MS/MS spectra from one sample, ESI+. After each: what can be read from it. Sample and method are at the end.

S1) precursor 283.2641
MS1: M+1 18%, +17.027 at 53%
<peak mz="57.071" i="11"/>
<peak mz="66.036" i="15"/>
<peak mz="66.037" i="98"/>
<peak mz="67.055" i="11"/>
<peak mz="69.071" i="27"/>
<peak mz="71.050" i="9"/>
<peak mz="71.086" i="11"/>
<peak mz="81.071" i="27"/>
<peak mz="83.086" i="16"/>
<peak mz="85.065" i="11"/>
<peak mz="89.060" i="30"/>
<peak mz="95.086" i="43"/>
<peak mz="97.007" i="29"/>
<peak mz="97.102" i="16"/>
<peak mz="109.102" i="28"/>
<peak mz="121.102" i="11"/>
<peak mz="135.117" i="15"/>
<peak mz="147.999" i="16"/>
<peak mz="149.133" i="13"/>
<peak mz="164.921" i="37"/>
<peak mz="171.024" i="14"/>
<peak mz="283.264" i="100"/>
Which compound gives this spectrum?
C18H35O2+; most likely C18H34O2 as [M+H]+. No structure assigned. (p = 0.88). RT = 0.1 min Collision energy 27.5.
Peak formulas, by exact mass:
- 57.071: C4H9+
- 67.055: C5H7+
- 69.071: C5H9+
- 71.050: C4H7O+
- 71.086: C5H11+
- 81.071: C6H9+
- 83.086: C6H11+
- 85.065: C5H9O+
- 95.086: C7H11+
- 97.102: C7H13+
- 109.102: C8H13+
- 121.102: C9H13+
- 135.117: C10H15+
- 149.133: C11H17+
- 283.264: precursor

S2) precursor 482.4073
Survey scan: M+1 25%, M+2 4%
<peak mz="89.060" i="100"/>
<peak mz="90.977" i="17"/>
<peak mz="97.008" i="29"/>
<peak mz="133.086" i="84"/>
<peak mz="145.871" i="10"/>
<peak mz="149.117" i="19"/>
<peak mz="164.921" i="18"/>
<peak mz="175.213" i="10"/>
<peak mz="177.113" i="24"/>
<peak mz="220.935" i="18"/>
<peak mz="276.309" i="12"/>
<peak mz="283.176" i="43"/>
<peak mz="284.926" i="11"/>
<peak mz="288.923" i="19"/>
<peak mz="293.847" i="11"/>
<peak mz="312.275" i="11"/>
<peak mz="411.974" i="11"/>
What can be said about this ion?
C25H56NO7+; most likely C25H52O7 as [M+NH4]+. No structure assigned. This scan alone may not settle the call. (p = 0.91). RT = 0.1 min Collision energy 27.5.
Peak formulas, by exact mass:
- 149.117: C7H17O3+
- 283.176: C12H27O7+
Ranked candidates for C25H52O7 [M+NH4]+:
- CCCCCCCCCCCCCOCCOCCOCCOCCOCCOCCO, p=21%
- CCCCCCCCCCCC(C)OCCOCCOCCOCCOCCOCCO (in silico), p=5%
- something else, p=74%

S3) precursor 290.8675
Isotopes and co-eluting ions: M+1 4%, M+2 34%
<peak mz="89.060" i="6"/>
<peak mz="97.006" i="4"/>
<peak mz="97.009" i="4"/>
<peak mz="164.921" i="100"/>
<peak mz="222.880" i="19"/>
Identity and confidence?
Reads as inorganic or metal-containing ion. (p = 0.80). RT = 0.1 min Collision energy 27.5.

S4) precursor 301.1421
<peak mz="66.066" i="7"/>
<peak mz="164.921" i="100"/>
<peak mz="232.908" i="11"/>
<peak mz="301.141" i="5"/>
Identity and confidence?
Composition C16H22NaO4+; not identified further. This ion alone may not settle the call. Much of the strong signal is not assigned to this ion. The spectrum may be mixed. RT = 0.1 min Collision energy 27.5.

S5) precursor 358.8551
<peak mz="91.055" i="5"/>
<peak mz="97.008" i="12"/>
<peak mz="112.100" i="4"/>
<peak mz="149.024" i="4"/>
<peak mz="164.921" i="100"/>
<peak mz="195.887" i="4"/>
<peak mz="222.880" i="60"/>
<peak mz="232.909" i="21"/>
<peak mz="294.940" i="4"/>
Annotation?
Reads as inorganic or metal-containing ion. (p = 0.80) The spectrum may be mixed. RT = 0.1 min Collision energy 27.5.

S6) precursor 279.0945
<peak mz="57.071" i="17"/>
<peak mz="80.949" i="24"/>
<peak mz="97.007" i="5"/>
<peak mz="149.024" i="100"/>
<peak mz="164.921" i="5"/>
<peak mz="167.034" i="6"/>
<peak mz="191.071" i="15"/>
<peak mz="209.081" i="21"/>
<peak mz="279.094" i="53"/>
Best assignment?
Ion formula probably C18H16OP+. Much of the strong signal is not assigned to this ion. The spectrum may be mixed. RT = 0.1 min Collision energy 27.5.

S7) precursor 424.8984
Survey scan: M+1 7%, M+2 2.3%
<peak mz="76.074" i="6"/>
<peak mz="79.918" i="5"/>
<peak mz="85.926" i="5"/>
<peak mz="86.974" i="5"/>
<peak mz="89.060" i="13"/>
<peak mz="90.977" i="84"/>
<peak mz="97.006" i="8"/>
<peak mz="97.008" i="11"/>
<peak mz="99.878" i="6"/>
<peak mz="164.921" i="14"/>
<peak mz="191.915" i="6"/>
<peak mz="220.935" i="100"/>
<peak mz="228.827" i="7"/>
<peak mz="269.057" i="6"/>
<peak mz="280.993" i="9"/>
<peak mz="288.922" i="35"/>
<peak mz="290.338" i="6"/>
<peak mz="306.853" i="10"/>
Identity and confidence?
Reads as inorganic or metal-containing ion. This scan alone may not settle the call. (p = 0.78). RT = 0.1 min Collision energy 27.5.

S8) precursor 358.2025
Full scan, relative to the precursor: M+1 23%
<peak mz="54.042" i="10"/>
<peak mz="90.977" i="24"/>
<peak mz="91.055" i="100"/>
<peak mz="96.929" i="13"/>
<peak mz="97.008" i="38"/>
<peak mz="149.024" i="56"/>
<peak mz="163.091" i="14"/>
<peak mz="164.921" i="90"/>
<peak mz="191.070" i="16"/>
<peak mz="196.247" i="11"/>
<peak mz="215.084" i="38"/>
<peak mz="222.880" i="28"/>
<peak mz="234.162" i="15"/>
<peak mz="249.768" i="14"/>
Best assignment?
Ion formula probably C21H28NO4+. This scan alone may not settle the call. Much of the strong signal is not assigned to this ion. RT = 0.1 min Collision energy 27.5.

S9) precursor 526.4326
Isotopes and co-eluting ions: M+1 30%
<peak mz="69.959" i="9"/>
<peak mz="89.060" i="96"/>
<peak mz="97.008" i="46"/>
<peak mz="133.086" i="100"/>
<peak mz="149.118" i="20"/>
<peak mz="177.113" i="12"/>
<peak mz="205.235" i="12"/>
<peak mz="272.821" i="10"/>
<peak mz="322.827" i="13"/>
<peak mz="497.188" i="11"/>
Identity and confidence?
C27H60NO8+; most likely C27H56O8 as [M+NH4]+. No structure assigned. Likely class: Organooxygen compounds. (p = 0.88). RT = 0.2 min Collision energy 27.5.
Peak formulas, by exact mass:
- 149.118: C7H17O3+
Ranked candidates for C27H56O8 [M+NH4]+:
- CCCCCCCCCCCCCOCCOCCOCCOCCOCCOCCOCCO, p=27%
- CC(C)CCCCCCCCCCOCCOCCOCCOCCOCCOCCOCCO, p=7%
- CCCCCCCCCCCC(C)OCCOCCOCCOCCOCCOCCOCCO (in silico), p=4%
- something else, p=62%

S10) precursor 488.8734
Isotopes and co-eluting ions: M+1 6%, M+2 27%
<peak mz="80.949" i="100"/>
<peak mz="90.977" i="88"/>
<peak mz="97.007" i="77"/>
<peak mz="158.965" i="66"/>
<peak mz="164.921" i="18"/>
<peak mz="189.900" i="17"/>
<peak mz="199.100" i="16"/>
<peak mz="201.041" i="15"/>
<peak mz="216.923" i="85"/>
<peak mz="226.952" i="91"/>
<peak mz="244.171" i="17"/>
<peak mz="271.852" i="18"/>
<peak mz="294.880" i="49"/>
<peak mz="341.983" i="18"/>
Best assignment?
Reads as inorganic or metal-containing ion. (p = 0.80). RT = 0.2 min Collision energy 27.5.

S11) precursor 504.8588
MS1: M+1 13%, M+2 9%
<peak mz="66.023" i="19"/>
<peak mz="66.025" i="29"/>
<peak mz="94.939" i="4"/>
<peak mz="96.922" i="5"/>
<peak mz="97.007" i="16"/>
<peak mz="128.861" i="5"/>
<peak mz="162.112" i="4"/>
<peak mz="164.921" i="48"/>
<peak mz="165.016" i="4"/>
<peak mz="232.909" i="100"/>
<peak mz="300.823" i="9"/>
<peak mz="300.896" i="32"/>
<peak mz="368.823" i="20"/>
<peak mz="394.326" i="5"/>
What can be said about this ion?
Reads as inorganic or metal-containing ion. (p = 0.80). RT = 0.2 min Collision energy 27.5.

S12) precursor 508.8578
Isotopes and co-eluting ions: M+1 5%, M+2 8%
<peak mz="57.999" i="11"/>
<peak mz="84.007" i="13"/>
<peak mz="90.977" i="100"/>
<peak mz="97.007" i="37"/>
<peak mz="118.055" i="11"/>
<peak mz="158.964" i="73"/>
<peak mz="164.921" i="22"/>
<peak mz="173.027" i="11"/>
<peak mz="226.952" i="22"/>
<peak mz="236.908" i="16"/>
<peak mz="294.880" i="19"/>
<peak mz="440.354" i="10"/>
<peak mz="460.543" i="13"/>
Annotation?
Reads as inorganic or metal-containing ion. (p = 0.80). RT = 0.2 min Collision energy 27.5.

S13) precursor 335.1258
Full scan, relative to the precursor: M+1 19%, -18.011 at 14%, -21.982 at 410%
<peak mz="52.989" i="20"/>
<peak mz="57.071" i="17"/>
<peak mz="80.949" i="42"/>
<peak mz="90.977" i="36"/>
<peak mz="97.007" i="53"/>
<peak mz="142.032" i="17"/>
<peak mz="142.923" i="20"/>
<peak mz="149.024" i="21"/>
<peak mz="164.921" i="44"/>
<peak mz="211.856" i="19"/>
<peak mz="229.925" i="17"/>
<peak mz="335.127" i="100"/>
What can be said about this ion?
Composition C19H20NaO4+; not identified further. This ion alone may not settle the call. Much of the strong signal is not assigned to this ion. RT = 0.2 min Collision energy 27.5.

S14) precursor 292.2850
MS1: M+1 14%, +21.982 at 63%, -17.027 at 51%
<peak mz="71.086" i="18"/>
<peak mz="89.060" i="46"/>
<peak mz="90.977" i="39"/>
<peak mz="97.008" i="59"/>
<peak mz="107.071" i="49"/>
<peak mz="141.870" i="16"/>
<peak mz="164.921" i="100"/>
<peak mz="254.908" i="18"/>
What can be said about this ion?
Composition C16H38NO3+; not identified further. This scan alone may not settle the call. Much of the strong signal is not assigned to this ion. RT = 0.2 min Collision energy 27.5.

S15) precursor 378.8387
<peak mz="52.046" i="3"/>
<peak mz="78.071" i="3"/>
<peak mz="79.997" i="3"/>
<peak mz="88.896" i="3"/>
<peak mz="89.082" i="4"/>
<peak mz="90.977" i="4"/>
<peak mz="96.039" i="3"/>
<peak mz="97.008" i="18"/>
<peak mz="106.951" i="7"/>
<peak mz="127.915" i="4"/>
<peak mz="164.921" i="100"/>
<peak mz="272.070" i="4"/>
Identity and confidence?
Reads as inorganic or metal-containing ion. This scan alone may not settle the call. (p = 0.78) The spectrum may be mixed. RT = 0.2 min Collision energy 27.5.

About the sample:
Sample origin: Homo sapiens
Instrument: Thermo Q Exactive Orbitrap
This injection: strain: TERT-hWA; method: hexane phase; reversed phase C18; positive mode; extract: hexane phase; material: Adipocyte spheroids; time: day 0; treatment: adipogenic differentiation cocktail
Dataset: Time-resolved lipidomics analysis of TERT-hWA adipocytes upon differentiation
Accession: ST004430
